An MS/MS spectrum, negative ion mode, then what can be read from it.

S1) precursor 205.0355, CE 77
MAJOR, above 50% of base peak: m/z 125.0249 [C6H5O3- loss of CH4O4]
MODERATE, 10-50%: m/z 55.2945; 99.0454 [C5H7O2- loss of C2H2O5]; 186.3016
Assignment: Ion C7H9O7-, likely [M-H]- of C7H10O7; structure open. Likely class: Carboxylic acids and derivatives. Retention 16.2 min.
Chance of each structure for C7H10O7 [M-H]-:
  3-(carboxymethyl)-3-hydroxypentanedioic acid, O=C(O)CC(O)(CC(=O)O)CC(=O)O, p=11%
  Homocitric acid, O=C(O)CCC(O)(CC(=O)O)C(=O)O, p=11%
  2-methylisocitrate, CC(O)(C(=O)O)C(CC(=O)O)C(=O)O, p=11%
  1-hydroxy-2-methylpropane-1,2,3-tricarboxylic acid, CC(CC(=O)O)(C(=O)O)C(O)C(=O)O, p=5%
  something else, p=62%

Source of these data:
Organism or sample type: Escherichia coli
Instrument: Thermo Orbitrap Exploris 240
Preparation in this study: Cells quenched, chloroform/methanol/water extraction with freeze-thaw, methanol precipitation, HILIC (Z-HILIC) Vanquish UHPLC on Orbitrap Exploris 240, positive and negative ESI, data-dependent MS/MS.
Dose: 4x MIC
Time: 0 h
Strain: clinical isolate
Material: bacterial cell pellet
Study: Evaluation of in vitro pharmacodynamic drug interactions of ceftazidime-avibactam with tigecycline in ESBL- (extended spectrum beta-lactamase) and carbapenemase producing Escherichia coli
